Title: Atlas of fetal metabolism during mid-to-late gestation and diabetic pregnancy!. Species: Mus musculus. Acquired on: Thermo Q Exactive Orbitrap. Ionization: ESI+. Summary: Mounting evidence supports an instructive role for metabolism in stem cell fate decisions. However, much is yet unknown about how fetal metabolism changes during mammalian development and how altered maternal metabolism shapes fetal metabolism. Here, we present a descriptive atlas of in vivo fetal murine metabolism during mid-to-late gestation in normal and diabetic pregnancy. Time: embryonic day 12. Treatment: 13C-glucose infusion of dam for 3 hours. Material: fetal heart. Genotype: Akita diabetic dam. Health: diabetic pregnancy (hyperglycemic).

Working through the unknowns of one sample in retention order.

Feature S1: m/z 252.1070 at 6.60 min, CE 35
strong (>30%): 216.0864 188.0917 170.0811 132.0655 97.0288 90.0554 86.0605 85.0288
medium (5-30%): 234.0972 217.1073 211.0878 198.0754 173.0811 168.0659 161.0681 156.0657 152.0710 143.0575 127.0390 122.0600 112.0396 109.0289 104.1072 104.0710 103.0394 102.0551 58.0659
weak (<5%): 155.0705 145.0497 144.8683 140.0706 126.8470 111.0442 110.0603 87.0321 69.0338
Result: Precursor loses H2O to 234.0972, 2 H2O to 216.0864, CH2O2 + H2O to 188.0917, C6H10O5 to 90.0554. Low-mass fragments fit 152.0710 C8H10NO2+, 132.0655 C5H10NO3+, 112.0396 C5H6NO2+, 109.0289 C6H5O2+, 104.1072 C5H14NO+, 104.0710 C4H10NO2+, 103.0394 C4H7O3+, 102.0551 C4H8NO2+, 97.0288 C5H5O2+, 90.0554 C3H8NO2+, 86.0605 C4H8NO+, 85.0288 C4H5O2+, 58.0659 C3H8N+. No confident formula. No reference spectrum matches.

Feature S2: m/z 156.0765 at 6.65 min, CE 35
strong (>30%): 156.0766 [C6H10N3O2+ precursor] 110.0715 [C5H8N3+ histidine immonium]
medium (5-30%): 95.0611 [C5H7N2+ loss of CH3NO2]
weak (<5%): 110.1013 93.0452 77.9756
Result: Likely histidine, NC(Cc1c[nH]cn1)C(=O)O (C6H9N3O2, [M+H]+).
Structure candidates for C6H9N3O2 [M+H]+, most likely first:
- histidine, NC(Cc1c[nH]cn1)C(=O)O 90%
- not listed 10%

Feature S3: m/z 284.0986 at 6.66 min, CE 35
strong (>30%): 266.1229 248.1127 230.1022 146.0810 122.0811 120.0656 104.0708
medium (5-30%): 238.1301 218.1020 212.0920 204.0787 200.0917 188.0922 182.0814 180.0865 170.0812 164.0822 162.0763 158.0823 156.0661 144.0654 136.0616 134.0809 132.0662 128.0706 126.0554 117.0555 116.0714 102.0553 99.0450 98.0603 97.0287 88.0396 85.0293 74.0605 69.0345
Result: Low-mass fragments fit 146.0810 C6H12NO3+, 144.0654 C6H10NO3+, 134.0809 C5H12NO3+, 132.0662 C5H10NO3+, 122.0811 C4H12NO3+, 120.0656 C4H10NO3+, 117.0555 C5H9O3+, 116.0714 C5H10NO2+, 104.0708 C4H10NO2+, 102.0553 C4H8NO2+, 88.0396 C3H6NO2+, 85.0293 C4H5O2+, 74.0605 C3H8NO+. No confident formula. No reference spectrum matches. The spectrum may be mixed.

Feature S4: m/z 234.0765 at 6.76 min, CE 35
strong (>30%): 234.0781 [C7H17NNaO4S+ precursor] 144.9928 [C3H6NaO3S+ loss of C4H11NO]
medium (5-30%): 112.0734 [C4H11NNaO+ loss of C3H6O3S]
weak (<5%): 217.1092 216.0859 163.0044
Result: Tentatively C[N+](C)(CCO)CCCS(=O)(=O)[O-] (C7H17NO4S, [M+Na]+). Likely class: Organic sulfonic acids and derivatives.
Structure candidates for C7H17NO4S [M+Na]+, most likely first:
- C[N+](C)(CCO)CCCS(=O)(=O)[O-] 54%
- not listed 46%

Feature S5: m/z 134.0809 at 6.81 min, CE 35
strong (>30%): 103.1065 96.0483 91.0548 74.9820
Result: Ion formula C5H12NO3+; adduct and structure open. Much of the strong signal is not assigned to this ion.

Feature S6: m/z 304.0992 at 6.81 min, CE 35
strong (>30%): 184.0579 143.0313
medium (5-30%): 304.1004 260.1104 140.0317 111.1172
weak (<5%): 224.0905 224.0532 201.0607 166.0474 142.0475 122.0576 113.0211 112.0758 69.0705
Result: Precursor loses CO2 to 260.1104. No confident formula. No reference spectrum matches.

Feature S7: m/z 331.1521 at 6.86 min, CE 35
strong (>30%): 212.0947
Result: Formula candidates: C13H24N4O4P+ 0.24. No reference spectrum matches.

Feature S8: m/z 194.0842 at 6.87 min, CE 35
strong (>30%): 194.0844 [C7H16NO3S+ precursor] 123.0111 [C3H7O3S+ loss of C4H9N] 72.0814 [C4H10N+ loss of C3H6O3S]
medium (5-30%): 147.0803 141.0214 135.0439
weak (<5%): 176.0551 148.1118 91.0547 71.0735 59.0500 58.0658
Result: Best ion formula, uncertain: C7H16NO3S+.
